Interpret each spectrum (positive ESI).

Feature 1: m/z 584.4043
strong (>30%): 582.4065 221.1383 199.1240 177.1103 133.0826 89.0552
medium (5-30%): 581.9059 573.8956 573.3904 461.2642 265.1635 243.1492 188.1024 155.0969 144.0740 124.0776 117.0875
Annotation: Tentative composition C28H58NO11+. The call may need more than this one scan. Observed at 5.5 min.

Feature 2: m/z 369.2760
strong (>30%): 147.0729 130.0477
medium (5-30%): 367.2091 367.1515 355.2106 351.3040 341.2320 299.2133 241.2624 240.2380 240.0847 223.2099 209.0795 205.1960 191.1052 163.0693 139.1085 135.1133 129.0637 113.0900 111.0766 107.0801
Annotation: C20H37N2O4+; most likely C20H36N2O4 as [M+H]+. No structure assigned. Observed at 4.2 min.

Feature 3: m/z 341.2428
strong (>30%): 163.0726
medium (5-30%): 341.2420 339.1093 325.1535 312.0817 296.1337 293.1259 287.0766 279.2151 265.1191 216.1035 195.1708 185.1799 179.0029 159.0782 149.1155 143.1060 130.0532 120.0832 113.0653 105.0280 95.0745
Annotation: Tentative composition C18H33N2O4+. This ion alone may not settle the call. Observed at 3.8 min.

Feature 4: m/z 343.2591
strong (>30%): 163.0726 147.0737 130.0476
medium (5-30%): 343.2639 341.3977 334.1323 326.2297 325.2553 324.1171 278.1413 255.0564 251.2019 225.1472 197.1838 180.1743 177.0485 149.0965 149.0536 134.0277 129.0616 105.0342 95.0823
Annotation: Tentative composition C18H35N2O4+. Observed at 4.0 min.

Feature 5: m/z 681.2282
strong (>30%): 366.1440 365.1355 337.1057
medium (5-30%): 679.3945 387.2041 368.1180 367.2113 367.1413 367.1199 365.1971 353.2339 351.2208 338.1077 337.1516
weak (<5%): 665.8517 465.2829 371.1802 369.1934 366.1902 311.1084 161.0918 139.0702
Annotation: Candidate ion formulas, none certain: C32H42O14P+ (93% of fragment height). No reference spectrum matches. Observed at 3.6 min.

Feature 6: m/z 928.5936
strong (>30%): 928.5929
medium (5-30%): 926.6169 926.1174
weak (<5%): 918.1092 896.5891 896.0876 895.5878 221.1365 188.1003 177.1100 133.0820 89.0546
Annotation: Tentative composition C47H87NNaO15+. This ion alone may not settle the call. Observed at 5.7 min.

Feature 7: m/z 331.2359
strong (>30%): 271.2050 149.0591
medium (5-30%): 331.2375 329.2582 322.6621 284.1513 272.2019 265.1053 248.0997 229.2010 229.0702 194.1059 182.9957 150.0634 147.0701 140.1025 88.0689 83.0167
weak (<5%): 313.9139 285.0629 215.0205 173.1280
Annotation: Candidate ion formulas, none certain: C20H31N2O2+ (44% of fragment height). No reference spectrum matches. Observed at 4.3 min.

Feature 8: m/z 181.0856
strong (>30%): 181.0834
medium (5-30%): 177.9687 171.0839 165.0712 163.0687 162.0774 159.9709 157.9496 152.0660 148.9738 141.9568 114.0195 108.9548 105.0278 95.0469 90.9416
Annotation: Reads as inorganic or metal-containing ion. A better scan would help confirm this. Observed at 1.7 min.

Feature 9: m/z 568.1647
strong (>30%): 303.0850 [C16H15O6+]
medium (5-30%): 565.1867 526.1537 [C23H28NO13+] 506.7851 435.1302 366.1392 [C14H24NO10+] 365.1279 337.1142 337.0629 315.0540 [C9H15O12+] 305.0956 [C23H13O+] 304.0877 243.0741 196.0649 181.0676 151.0361 123.0419 [C7H7O2+]
weak (<5%): 485.1278 [C21H25O13+] 404.7331 310.1494 195.0831 139.0382 [C7H7O3+]
Annotation: Tentative composition C25H30NO14+. Observed at 2.0 min.

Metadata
Organism: Homo sapiens
Acquired on: maXis
This injection: material: skin; clinical group: healthy
Project: DrugMetabolism
